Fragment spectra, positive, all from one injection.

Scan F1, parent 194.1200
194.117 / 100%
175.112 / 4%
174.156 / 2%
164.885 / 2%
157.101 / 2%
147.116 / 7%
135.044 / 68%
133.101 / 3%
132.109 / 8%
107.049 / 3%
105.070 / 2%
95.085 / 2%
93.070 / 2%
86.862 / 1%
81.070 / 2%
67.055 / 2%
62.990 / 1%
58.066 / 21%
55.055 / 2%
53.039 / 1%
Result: C11H16NO2+; most likely C11H15NO2 as [M+H]+. No structure assigned. (p = 0.83). tR 4.0 min.
Ranked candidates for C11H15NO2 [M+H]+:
  Butyl 4-aminobenzoate, CCCCOC(=O)c1ccc(N)cc1 0.17
  pentyl pyridine-4-carboxylate, CCCCCOC(=O)c1ccncc1 0.04
  none of these 0.79
Peaks:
  m/z 58.066 C3H8N+
  m/z 107.049 C7H7O+ (C4H9NO lost)
  m/z 135.044 C8H7O2+ (C3H9N lost)
  m/z 194.117 C11H16NO2+ (precursor)

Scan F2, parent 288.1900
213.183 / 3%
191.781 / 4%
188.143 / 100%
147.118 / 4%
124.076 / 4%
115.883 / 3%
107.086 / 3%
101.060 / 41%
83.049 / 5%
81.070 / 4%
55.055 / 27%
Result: Small ions: 101.060 C5H9O2+, 55.055 C4H7+. tR 3.9 min.

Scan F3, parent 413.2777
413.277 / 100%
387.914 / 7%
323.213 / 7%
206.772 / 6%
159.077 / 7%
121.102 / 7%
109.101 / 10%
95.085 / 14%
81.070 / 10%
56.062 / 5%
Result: C23H38N2NaO3+; most likely C23H38N2O3 as [M+Na]+. No structure assigned. Class: Carboxylic acids and derivatives. Another ion of the same compound would help confirm this. (p = 0.84). tR 6.2 min.
Peaks:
  m/z 81.070 C6H9+
  m/z 95.085 C7H11+
  m/z 109.101 C8H13+
  m/z 121.102 C9H13+
  m/z 159.077 C6H11N2O3+
  m/z 413.277 C23H38N2NaO3+ (precursor)

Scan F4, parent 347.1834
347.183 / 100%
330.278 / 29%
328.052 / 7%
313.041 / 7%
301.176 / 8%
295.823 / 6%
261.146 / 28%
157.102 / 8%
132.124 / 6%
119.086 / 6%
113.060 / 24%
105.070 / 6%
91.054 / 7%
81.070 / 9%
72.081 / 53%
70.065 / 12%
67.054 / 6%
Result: Small ions: 119.086 C9H11+, 113.060 C6H9O2+, 105.070 C8H9+, 91.054 C7H7+, 81.070 C6H9+, 72.081 C4H10N+, 70.065 C4H8N+, 67.054 C5H7+. Often a marker: 70.065 (proline immonium); isomers are possible. tR 4.9 min.

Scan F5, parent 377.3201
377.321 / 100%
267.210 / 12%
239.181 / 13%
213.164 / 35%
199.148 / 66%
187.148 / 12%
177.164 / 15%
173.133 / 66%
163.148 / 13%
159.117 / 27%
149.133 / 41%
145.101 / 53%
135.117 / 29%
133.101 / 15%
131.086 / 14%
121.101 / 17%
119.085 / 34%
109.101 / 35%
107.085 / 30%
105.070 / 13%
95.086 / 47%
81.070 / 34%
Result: Best ion formula, uncertain: C28H41+. (p = 0.74). tR 5.9 min.
Peaks:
  m/z 81.070 C6H9+
  m/z 95.086 C7H11+
  m/z 105.070 C8H9+
  m/z 107.085 C8H11+
  m/z 109.101 C8H13+
  m/z 119.085 C9H11+
  m/z 121.101 C9H13+
  m/z 131.086 C10H11+
  m/z 133.101 C10H13+
  m/z 135.117 C10H15+
  m/z 145.101 C11H13+
  m/z 149.133 C11H17+
  m/z 159.117 C12H15+
  m/z 163.148 C12H19+
  m/z 173.133 C13H17+
  m/z 177.164 C13H21+
  m/z 187.148 C14H19+
  m/z 199.148 C15H19+
  m/z 213.164 C16H21+
  m/z 239.181 C18H23+
  m/z 267.210 C20H27+
  m/z 377.321 C28H41+ (precursor)

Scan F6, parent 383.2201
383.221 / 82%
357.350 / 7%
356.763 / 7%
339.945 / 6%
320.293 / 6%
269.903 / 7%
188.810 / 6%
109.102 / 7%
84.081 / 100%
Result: Small ions: 109.102 C8H13+, 84.081 C5H10N+. Often a marker: 84.081 (lysine or pipecolate immonium); isomers are possible. tR 5.7 min.

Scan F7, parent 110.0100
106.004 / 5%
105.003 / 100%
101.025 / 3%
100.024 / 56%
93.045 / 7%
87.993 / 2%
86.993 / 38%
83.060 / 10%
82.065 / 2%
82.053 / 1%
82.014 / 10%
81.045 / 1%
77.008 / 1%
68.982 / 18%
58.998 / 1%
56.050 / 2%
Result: Unassigned. tR 0.3 min.

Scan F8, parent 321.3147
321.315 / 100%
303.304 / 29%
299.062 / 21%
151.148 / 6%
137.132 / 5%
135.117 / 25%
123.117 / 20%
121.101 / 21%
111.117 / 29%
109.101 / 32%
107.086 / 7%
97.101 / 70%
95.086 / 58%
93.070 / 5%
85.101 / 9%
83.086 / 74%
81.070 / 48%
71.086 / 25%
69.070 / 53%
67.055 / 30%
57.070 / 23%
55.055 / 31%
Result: C22H41O+; most likely C22H42O2 as [M+H-H2O]+. No structure assigned. Class: Fatty Acyls. (p = 0.85). tR 9.0 min.
Peaks:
  m/z 55.055 C4H7+
  m/z 57.070 C4H9+
  m/z 67.055 C5H7+
  m/z 69.070 C5H9+
  m/z 71.086 C5H11+
  m/z 81.070 C6H9+
  m/z 83.086 C6H11+
  m/z 85.101 C6H13+
  m/z 93.070 C7H9+
  m/z 95.086 C7H11+
  m/z 97.101 C7H13+
  m/z 107.086 C8H11+
  m/z 109.101 C8H13+
  m/z 111.117 C8H15+
  m/z 121.101 C9H13+
  m/z 123.117 C9H15+
  m/z 135.117 C10H15+
  m/z 137.132 C10H17+
  m/z 151.148 C11H19+
  m/z 303.304 C22H39+ (H2O lost)
  m/z 321.315 C22H41O+ (precursor)

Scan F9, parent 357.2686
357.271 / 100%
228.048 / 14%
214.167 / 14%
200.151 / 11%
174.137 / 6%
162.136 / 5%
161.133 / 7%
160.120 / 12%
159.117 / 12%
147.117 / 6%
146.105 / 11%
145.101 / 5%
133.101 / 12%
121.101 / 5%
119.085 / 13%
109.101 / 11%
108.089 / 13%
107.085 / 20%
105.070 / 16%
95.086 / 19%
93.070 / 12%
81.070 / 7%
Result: Small ions: 147.117 C11H15+, 145.101 C11H13+, 133.101 C10H13+, 121.101 C9H13+, 119.085 C9H11+, 109.101 C8H13+, 107.085 C8H11+, 105.070 C8H9+, 95.086 C7H11+, 93.070 C7H9+, 81.070 C6H9+. tR 4.4 min.

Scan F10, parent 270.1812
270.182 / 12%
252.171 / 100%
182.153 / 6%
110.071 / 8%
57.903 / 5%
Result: Best ion formula, uncertain: C13H24N3O3+. (p = 0.72). tR 3.0 min.
Peaks:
  m/z 110.071 C5H8N3+
  m/z 182.153 C11H20NO+ (C2H4N2O2 lost)
  m/z 252.171 C13H22N3O2+ (H2O lost)
  m/z 270.182 C13H24N3O3+ (precursor)

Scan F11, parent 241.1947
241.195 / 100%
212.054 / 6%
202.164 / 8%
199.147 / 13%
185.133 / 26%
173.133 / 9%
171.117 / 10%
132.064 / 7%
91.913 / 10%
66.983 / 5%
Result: Best ion formula, uncertain: C18H25+. (p = 0.86). tR 5.5 min.
Peaks:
  m/z 171.117 C13H15+ (C5H10 lost)
  m/z 173.133 C13H17+ (C5H8 lost)
  m/z 185.133 C14H17+ (C4H8 lost)
  m/z 199.147 C15H19+ (C3H6 lost)
  m/z 241.195 C18H25+ (precursor)

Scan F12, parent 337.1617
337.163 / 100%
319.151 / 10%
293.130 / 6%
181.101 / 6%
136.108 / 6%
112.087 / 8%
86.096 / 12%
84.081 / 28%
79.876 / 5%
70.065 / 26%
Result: Losses from the precursor: H2O to 319.151. Small ions: 86.096 C5H12N+, 84.081 C5H10N+, 70.065 C4H8N+. Often a marker: 86.096 (leucine or isoleucine immonium), 84.081 (lysine or pipecolate immonium), 70.065 (proline immonium); isomers are possible. tR 2.8 min.

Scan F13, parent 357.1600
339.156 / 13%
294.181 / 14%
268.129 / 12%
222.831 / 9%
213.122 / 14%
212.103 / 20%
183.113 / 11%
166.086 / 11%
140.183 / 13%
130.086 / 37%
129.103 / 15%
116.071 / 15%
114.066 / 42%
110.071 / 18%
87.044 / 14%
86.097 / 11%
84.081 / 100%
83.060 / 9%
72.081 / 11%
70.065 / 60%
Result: Small ions: 130.086 C6H12NO2+, 129.103 C6H13N2O+, 116.071 C5H10NO2+, 114.066 C4H8N3O+, 110.071 C5H8N3+, 87.044 C4H7O2+, 86.097 C5H12N+, 84.081 C5H10N+, 83.060 C4H7N2+, 72.081 C4H10N+, 70.065 C4H8N+. Often a marker: 110.071 (histidine immonium), 84.081 (lysine or pipecolate immonium), 70.065 (proline immonium); isomers are possible. tR 0.4 min.

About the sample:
Source: Mus musculus
MS platform: Q Exactive
Preparation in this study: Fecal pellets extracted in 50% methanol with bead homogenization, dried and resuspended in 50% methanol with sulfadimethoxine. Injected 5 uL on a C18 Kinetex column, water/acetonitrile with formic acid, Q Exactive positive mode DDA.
Latitude and longitude as deposited: 40.10 N, 107.25 W
Method: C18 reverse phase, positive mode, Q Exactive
Social defeat: SD
Material: feces
Setting: chronic disruption of rhythms
Strain: C57BL/6N
Treatment: vehicle (borate-buffered saline)
Time: day 48
Dataset: ONR Primary - Stool
Accession: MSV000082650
